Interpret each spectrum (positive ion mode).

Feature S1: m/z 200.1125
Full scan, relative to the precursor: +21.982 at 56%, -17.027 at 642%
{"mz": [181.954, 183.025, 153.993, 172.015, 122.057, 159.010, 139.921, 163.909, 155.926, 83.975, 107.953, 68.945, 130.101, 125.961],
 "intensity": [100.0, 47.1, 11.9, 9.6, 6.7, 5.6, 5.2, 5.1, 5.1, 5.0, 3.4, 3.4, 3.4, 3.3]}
Ion formula probably C6H18NO6+. Another ion of the same compound would help confirm this. Some main peaks are unassigned, so the spectrum may be mixed. RT 1075 s. Energy setting: 35.

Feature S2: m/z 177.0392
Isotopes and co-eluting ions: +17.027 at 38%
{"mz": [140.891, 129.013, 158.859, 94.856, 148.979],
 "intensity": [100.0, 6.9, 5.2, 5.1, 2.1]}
Ion formula C6H9O6+; adduct and structure open. A better scan would help confirm this. Some main peaks are unassigned, so the spectrum may be mixed. RT 1081 s. Energy setting: 35.

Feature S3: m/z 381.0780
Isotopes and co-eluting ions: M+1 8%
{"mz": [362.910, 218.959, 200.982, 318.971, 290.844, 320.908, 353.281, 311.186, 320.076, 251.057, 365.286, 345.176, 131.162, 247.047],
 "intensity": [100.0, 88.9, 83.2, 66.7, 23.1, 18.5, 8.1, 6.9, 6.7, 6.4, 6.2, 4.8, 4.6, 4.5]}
Reads as inorganic or metal-containing ion. RT 1091 s. Energy setting: 35.

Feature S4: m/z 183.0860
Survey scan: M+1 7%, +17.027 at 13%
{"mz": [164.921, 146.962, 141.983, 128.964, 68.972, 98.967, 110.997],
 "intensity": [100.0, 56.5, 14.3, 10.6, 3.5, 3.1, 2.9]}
Ion formula probably C6H15O6+. A better scan would help confirm this. Some main peaks are unassigned, so the spectrum may be mixed. RT 1091 s. Energy setting: 35.

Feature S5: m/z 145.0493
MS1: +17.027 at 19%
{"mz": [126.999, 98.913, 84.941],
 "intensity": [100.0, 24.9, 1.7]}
Ion formula probably C6H9O4+. Some main peaks are unassigned, so the spectrum may be mixed. RT 1094 s. Energy setting: 35.

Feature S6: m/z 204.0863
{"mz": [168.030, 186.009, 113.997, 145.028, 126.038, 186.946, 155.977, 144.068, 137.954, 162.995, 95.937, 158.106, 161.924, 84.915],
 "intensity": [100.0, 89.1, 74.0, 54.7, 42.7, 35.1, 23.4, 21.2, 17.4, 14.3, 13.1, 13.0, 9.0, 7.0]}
Ion formula C8H14NO5+; adduct and structure open. A better scan would help confirm this. Some main peaks are unassigned, so the spectrum may be mixed. The spectrum may be mixed. RT 1095 s. Energy setting: 35.

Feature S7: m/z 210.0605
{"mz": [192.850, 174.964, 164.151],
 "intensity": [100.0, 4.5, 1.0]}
Ion formula C6H12NO7+; adduct and structure open. A better scan would help confirm this. Some main peaks are unassigned, so the spectrum may be mixed. RT 1115 s. Energy setting: 35.

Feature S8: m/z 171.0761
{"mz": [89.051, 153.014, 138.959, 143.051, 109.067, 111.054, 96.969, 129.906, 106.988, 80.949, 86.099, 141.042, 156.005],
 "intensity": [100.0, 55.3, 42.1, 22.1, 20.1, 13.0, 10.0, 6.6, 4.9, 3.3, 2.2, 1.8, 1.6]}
Ion formula probably C7H11N2O3+. A better scan would help confirm this. Some main peaks are unassigned, so the spectrum may be mixed. RT 1117 s. Energy setting: 35.

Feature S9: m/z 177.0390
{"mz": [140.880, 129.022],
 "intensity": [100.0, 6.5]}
Ion formula C6H9O6+; adduct and structure open. A better scan would help confirm this. Some main peaks are unassigned, so the spectrum may be mixed. The spectrum may be mixed. RT 1118 s. Energy setting: 35.

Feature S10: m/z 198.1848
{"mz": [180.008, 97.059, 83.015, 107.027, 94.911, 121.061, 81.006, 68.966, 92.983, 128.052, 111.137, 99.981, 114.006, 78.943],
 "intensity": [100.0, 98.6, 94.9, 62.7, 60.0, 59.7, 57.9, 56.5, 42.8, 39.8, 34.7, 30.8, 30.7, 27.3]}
Ion formula probably C12H24NO+. Some main peaks are unassigned, so the spectrum may be mixed. The spectrum may be mixed. RT 1119 s. Energy setting: 35.

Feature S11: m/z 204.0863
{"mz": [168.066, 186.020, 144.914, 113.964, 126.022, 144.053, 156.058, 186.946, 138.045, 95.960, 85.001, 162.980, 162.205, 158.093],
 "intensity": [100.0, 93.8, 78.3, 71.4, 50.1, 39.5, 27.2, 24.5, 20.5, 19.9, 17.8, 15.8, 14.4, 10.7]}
Ion formula probably C8H14NO5+. Some main peaks are unassigned, so the spectrum may be mixed. The spectrum may be mixed. RT 1128 s. Energy setting: 35.

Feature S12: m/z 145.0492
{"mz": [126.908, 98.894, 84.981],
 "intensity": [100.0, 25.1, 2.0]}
Ion formula C6H9O4+; adduct and structure open. A better scan would help confirm this. Some main peaks are unassigned, so the spectrum may be mixed. RT 1129 s. Energy setting: 35.

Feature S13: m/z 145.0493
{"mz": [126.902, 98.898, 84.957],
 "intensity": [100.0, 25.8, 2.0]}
Ion formula C6H9O4+; adduct and structure open. A better scan would help confirm this. Some main peaks are unassigned, so the spectrum may be mixed. The spectrum may be mixed. RT 1131 s. Energy setting: 35.

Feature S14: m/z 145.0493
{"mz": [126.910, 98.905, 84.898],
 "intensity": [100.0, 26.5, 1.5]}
Ion formula C6H9O4+; adduct and structure open. A better scan would help confirm this. Some main peaks are unassigned, so the spectrum may be mixed. RT 1132 s. Energy setting: 35.

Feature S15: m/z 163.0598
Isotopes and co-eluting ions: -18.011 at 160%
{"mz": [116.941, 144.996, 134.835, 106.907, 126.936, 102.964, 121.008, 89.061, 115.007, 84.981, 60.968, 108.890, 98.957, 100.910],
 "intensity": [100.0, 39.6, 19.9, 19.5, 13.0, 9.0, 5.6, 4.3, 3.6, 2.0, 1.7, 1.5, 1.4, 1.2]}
Ion formula probably C6H11O5+. A better scan would help confirm this. Some main peaks are unassigned, so the spectrum may be mixed. RT 1133 s. Energy setting: 35.

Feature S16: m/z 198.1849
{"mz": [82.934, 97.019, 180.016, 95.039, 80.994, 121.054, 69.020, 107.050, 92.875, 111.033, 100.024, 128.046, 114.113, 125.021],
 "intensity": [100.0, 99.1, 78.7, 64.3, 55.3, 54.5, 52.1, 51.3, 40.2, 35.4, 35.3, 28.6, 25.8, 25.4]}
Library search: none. Formula: undetermined. The spectrum may be mixed. RT 1142 s. Energy setting: 35.

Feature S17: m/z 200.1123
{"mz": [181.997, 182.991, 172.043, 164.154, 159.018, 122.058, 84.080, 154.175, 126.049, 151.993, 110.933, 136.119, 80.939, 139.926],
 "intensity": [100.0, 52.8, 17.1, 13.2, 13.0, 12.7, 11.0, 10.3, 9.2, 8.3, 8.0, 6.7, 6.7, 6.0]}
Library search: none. Formula: undetermined. The spectrum may be mixed. RT 1147 s. Energy setting: 35.

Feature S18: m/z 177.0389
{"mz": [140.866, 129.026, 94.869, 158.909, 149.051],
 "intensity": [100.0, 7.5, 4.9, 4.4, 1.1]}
Ion formula C6H9O6+; adduct and structure open. A better scan would help confirm this. Some main peaks are unassigned, so the spectrum may be mixed. The spectrum may be mixed. RT 1149 s. Energy setting: 35.

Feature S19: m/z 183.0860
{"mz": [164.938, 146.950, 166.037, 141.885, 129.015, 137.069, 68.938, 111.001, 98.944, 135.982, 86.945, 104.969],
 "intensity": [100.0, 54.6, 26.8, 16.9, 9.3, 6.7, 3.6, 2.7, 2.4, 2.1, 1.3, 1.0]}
Ion formula probably C6H15O6+. A better scan would help confirm this. Some main peaks are unassigned, so the spectrum may be mixed. The spectrum may be mixed. RT 1157 s. Energy setting: 35.

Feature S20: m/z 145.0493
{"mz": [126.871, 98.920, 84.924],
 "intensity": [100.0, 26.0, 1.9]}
Ion formula C6H9O4+; adduct and structure open. A better scan would help confirm this. Some main peaks are unassigned, so the spectrum may be mixed. The spectrum may be mixed. RT 1164 s. Energy setting: 35.

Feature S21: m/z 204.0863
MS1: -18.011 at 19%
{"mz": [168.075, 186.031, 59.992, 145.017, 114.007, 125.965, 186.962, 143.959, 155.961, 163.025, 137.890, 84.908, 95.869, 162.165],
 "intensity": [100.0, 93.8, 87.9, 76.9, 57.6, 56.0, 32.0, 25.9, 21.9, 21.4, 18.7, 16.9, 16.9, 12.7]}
Ion formula C8H14NO5+; adduct and structure open. A better scan would help confirm this. Some main peaks are unassigned, so the spectrum may be mixed. RT 1164 s. Energy setting: 35.

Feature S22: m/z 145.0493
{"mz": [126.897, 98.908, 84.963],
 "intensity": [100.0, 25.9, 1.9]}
Ion formula probably C6H9O4+. Some main peaks are unassigned, so the spectrum may be mixed. RT 1166 s. Energy setting: 35.

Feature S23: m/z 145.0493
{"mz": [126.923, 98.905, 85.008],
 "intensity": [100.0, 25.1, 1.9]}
Ion formula C6H9O4+; adduct and structure open. A better scan would help confirm this. Some main peaks are unassigned, so the spectrum may be mixed. RT 1168 s. Energy setting: 35.

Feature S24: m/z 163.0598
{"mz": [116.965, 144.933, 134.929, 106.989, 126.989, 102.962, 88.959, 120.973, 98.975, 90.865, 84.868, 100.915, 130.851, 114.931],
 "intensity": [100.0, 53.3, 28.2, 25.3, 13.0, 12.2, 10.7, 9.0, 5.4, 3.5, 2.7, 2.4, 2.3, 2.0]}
Ion formula probably C6H11O5+. A better scan would help confirm this. Some main peaks are unassigned, so the spectrum may be mixed. The spectrum may be mixed. RT 1172 s. Energy setting: 35.

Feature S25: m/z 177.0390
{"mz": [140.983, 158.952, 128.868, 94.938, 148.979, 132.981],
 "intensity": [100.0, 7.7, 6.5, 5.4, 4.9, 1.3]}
Ion formula probably C6H9O6+. Some main peaks are unassigned, so the spectrum may be mixed. The spectrum may be mixed. RT 1185 s. Energy setting: 35.

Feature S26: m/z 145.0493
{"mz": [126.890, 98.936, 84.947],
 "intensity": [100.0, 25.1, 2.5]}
Ion formula C6H9O4+; adduct and structure open. A better scan would help confirm this. Some main peaks are unassigned, so the spectrum may be mixed. RT 1199 s. Energy setting: 35.

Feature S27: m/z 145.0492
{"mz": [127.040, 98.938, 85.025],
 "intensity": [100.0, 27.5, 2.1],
 "label": ["C6H7O3+ (loss of H2O)", "", ""]}
Ion formula C6H9O4+; adduct and structure open. RT 1201 s. Energy setting: 35.

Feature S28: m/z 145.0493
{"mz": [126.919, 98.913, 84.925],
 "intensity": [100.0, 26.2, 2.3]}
Ion formula C6H9O4+; adduct and structure open. A better scan would help confirm this. Some main peaks are unassigned, so the spectrum may be mixed. RT 1203 s. Energy setting: 35.

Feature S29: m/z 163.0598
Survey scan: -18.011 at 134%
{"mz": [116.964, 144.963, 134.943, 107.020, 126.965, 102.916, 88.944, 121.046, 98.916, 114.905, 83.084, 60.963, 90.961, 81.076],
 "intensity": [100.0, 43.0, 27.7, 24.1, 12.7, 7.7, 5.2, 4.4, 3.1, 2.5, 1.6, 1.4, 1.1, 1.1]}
Ion formula probably C6H11O5+. Another ion of the same compound would help confirm this. Some main peaks are unassigned, so the spectrum may be mixed. RT 1203 s. Energy setting: 35.

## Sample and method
Listed for the study as a whole: Petroselinum crispum, blank sample
Instrument: LTQ-FT (Thermo Fisher Scientific)
This injection: cultivar: Paramount; tissue: shoot; organism: Petroselinum crispum
Data set: LC-MS analysis of parsley
